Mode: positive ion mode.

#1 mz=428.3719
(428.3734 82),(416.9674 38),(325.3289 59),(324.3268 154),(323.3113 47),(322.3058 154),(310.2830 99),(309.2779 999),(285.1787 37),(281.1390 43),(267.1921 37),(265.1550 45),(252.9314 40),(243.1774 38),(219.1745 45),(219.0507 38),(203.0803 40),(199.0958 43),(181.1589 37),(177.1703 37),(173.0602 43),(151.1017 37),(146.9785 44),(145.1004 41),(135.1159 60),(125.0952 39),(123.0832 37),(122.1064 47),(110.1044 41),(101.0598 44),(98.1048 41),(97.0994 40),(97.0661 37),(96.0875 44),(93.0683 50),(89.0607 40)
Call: Best ion formula, uncertain: C25H50NO4+. Observed at 6.4 min.
Assigned peaks: 428.3734 precursor; 324.3268 C21H42NO+; 309.2779 C20H37O2+; 219.1745 C15H23O+; 199.0958 C10H15O4+; 145.1004 C11H13+; 135.1159 C10H15+; 101.0598 C5H9O2+

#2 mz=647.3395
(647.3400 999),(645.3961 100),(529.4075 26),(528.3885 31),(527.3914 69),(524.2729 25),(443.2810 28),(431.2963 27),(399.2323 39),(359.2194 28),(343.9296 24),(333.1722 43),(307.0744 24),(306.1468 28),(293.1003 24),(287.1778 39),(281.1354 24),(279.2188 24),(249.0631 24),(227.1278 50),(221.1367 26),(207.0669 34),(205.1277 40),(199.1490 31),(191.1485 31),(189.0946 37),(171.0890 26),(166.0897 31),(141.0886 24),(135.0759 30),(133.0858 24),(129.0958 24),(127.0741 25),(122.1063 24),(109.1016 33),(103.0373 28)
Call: Fragments with one fitting formula: 109.1016 C8H13+. No confident formula. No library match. Observed at 6.4 min.

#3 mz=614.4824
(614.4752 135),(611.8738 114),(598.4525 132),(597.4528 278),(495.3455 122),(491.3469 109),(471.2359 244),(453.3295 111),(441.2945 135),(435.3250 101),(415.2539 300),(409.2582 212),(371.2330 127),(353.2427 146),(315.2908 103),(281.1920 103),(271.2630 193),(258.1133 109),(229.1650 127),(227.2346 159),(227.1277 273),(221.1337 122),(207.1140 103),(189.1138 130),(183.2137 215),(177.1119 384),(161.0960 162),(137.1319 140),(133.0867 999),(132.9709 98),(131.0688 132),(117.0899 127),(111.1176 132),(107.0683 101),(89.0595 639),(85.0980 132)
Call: [M+NH4]+ of C31H64O10; a weak lead is CCCCCCCCCCCCCOCCOCCOCCOCCOCCOCCOCCOCCOCCO or something close to it. Likely class: Organooxygen compounds. Observed at 6.6 min.
Possible structures for C31H64O10 [M+NH4]+ (probability): CCCCCCCCCCCCCOCCOCCOCCOCCOCCOCCOCCOCCOCCO: 0.31; CC(C)CCCCCCCCCCOCCOCCOCCOCCOCCOCCOCCOCCOCCO: 0.12; something else: 0.57
Assigned peaks: 598.4525 C30H64NO10+ (CH4 lost); 415.2539 C18H39O10+; 315.2908 C19H39O3+; 271.2630 C17H35O2+; 227.1277 C12H19O4+; 221.1337 C17H17+; 189.1138 C12H15NO+•; 177.1119 C8H17O4+; 161.0960 C11H13O+; 137.1319 C10H17+; 133.0867 C6H13O3+; 111.1176 C8H15+; 89.0595 C4H9O2+

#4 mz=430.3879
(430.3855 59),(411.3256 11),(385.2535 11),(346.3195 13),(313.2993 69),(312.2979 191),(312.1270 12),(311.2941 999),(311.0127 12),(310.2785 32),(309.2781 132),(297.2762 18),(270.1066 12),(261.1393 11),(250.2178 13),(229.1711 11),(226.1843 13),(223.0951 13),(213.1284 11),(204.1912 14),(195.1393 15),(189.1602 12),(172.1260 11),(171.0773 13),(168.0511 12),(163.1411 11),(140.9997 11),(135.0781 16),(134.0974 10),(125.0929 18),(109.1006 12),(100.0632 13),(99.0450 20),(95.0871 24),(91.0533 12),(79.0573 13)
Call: [M]+ of C25H52NO4; a weak lead is bis(2-hydroxyethyl)-methyl-(2-octadecanoyloxyethyl)azanium, CCCCCCCCCCCCCCCCCC(=O)OCC[N+](C)(CCO)CCO or something close to it. A better scan would help confirm this. Observed at 6.7 min.
Possible structures (probability): bis(2-hydroxyethyl)-methyl-(2-octadecanoyloxyethyl)azanium, CCCCCCCCCCCCCCCCCC(=O)OCC[N+](C)(CCO)CCO as [M]+: 0.51; 2-(2-prop-2-enoxyethoxy)ethyl octadecanoate, C=CCOCCOCCOC(=O)CCCCCCCCCCCCCCCCC as [M+NH4]+: 0.03; 2-[2-[2-(methylamino)ethoxy]ethoxy]ethyl octadecanoate, CCCCCCCCCCCCCCCCCC(=O)OCCOCCOCCNC as [M+H]+: 0.03; something else: 0.43
Assigned peaks: 430.3855 precursor; 311.2941 C20H39O2+

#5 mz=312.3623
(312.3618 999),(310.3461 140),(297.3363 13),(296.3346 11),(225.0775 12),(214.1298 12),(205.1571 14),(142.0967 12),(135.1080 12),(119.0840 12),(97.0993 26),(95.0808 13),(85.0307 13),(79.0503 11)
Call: Best ion formula, uncertain: C21H46N+. Observed at 6.7 min.

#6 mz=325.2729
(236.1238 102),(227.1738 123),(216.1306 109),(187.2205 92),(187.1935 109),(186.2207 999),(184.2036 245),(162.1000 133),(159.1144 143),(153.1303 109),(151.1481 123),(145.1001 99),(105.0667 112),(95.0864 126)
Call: Fragments with one fitting formula: 151.1481 C11H19+, 95.0864 C7H11+. No confident formula. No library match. Observed at 6.9 min.

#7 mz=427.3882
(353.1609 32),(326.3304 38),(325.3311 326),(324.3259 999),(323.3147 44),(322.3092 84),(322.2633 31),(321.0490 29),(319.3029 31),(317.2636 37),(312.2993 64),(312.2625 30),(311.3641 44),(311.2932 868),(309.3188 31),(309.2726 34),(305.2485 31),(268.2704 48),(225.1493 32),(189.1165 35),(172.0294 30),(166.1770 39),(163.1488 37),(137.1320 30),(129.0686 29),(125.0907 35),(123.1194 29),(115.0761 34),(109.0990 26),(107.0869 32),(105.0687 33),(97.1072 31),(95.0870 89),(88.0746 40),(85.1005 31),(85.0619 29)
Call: Likely formula C25H50N2O3 ([M+H]+, ion C25H51N2O3+). A better scan would help confirm this. Observed at 6.9 min.
Possible structures for C25H50N2O3 [M+H]+ (probability): carboxymethyl-dimethyl-[3-(octadecanoylamino)propyl]azanium, CCCCCCCCCCCCCCCCCC(=O)NCCC[N+](C)(C)CC(=O)[O-]: 0.36; CC(C)CCCCCCCCCCCCCCC(=O)NCCC[N+](C)(C)CC(=O)[O-]: 0.09; something else: 0.55
Assigned peaks: 324.3259 C21H42NO+; 322.3092 C21H40NO+; 311.2932 C20H39O2+

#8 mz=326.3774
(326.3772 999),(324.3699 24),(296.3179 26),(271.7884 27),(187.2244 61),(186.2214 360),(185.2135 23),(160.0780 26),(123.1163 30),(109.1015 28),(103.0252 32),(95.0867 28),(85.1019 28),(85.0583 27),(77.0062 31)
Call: [M]+ of C22H48N; a weak lead is Didecyl-dimethylammonium, CCCCCCCCCC[N+](C)(C)CCCCCCCCCC or something close to it. Likely class: Organonitrogen compounds. Observed at 7.0 min.
Possible structures for C22H48N [M]+ (probability): Didecyl-dimethylammonium, CCCCCCCCCC[N+](C)(C)CCCCCCCCCC: 0.43; something else: 0.57
Assigned peaks: 186.2214 C12H28N+; 85.1019 C6H13+

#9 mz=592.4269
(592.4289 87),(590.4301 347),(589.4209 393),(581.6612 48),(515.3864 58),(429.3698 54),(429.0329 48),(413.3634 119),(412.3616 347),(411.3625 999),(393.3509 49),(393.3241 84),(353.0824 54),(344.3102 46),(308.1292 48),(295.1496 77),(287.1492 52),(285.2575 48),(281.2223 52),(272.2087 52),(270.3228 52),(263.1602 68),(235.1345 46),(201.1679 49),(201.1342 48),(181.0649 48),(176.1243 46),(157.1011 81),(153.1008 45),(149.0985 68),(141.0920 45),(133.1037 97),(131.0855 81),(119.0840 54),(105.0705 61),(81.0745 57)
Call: Best ion formula, uncertain: C35H59O7+. The selected precursor is its M+1 isotope peak. Observed at 7.2 min.

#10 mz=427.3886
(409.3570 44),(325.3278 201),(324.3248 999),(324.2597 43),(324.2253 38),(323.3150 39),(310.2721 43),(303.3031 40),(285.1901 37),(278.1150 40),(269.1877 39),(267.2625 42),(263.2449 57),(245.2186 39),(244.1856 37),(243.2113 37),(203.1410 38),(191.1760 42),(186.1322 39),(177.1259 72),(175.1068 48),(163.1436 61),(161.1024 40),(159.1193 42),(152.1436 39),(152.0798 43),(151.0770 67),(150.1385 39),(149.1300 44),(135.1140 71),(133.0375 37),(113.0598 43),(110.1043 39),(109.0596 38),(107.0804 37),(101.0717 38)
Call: Best ion formula, uncertain: C25H51N2O3+. Observed at 7.5 min.
Possible structures for C25H50N2O3 [M+H]+ (probability): carboxymethyl-dimethyl-[3-(octadecanoylamino)propyl]azanium, CCCCCCCCCCCCCCCCCC(=O)NCCC[N+](C)(C)CC(=O)[O-]: 0.32; CC(C)CCCCCCCCCCCCCCC(=O)NCCC[N+](C)(C)CC(=O)[O-]: 0.04; something else: 0.64
Assigned peaks: 324.3248 C21H42NO+; 303.3031 C22H39+; 191.1760 C9H23N2O2+; 175.1068 C7H15N2O3+; 163.1436 C7H19N2O2+; 113.0598 C6H9O2+

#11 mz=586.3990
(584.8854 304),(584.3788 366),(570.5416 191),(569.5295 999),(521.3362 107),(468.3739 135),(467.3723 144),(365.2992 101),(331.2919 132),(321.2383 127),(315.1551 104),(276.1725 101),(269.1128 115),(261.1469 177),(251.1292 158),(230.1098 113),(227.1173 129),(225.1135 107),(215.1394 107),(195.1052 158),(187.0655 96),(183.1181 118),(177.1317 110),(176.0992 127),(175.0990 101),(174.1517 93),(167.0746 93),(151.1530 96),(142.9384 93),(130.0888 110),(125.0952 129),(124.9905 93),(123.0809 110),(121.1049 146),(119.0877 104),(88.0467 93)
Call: Fragments with one fitting formula: 123.0809 C8H11O+. No confident formula. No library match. Observed at 7.6 min.

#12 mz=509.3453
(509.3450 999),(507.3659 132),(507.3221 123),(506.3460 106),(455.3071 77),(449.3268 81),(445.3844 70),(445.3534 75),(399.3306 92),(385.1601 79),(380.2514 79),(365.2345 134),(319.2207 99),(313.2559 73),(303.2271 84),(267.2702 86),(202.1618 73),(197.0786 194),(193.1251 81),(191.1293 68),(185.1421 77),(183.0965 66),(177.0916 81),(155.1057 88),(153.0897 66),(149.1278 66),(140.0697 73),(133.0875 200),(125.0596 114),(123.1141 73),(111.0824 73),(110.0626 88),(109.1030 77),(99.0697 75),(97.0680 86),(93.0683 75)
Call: Best ion formula, uncertain: C29H49O7+. A better scan would help confirm this. Observed at 7.6 min.

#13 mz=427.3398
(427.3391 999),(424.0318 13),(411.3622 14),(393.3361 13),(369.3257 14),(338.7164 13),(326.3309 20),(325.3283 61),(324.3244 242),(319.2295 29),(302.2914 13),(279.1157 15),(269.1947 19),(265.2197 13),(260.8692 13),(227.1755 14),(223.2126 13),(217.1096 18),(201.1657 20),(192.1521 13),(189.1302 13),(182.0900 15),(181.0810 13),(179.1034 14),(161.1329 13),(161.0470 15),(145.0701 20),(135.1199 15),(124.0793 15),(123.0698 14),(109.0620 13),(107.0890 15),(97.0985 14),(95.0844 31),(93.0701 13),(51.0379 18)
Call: Fragments with one fitting formula: 161.1329 C12H17+, 93.0701 C7H9+. No confident formula. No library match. Observed at 7.6 min.

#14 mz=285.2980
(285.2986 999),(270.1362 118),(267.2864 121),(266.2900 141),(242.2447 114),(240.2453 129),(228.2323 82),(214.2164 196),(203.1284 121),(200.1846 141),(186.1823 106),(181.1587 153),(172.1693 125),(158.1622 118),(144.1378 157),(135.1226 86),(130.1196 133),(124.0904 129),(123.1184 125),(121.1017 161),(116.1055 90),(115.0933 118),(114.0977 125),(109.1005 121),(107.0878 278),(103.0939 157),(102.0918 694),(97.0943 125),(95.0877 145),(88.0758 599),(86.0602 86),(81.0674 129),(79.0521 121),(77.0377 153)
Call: Neutral losses: H2O to 267.2864. No confident formula. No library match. Observed at 7.7 min.

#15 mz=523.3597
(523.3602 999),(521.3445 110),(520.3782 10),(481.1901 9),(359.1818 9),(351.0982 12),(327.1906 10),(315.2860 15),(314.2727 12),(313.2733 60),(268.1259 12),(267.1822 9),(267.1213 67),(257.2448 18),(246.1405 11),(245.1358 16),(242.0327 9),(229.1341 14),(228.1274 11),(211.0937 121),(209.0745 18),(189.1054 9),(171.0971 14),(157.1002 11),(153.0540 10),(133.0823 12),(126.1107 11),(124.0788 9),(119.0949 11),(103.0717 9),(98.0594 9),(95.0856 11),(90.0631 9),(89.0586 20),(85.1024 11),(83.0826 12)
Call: Best ion formula, uncertain: C28H52NaO7+. Observed at 7.7 min.
Assigned peaks: 523.3602 precursor; 313.2733 C19H37O3+; 245.1358 C10H22NaO5+; 211.0937 C9H16NaO4+; 157.1002 C12H13+; 153.0540 C8H9O3+; 95.0856 C7H11+

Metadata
Sample origin: Homo sapiens
Mass spectrometer: maXis
Preparation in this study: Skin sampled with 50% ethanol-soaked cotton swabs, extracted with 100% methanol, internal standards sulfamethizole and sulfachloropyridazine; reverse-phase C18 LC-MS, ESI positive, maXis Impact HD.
Sample: extract: methanol 100%; material: hand skin swab; method: reverse phase C18, ESI positive, maXis Impact HD; clinical group: transplant recipients, chronic illness; treatment: immunosuppressant therapy after organ transplant; side: Right; time: clinic visit
Dataset: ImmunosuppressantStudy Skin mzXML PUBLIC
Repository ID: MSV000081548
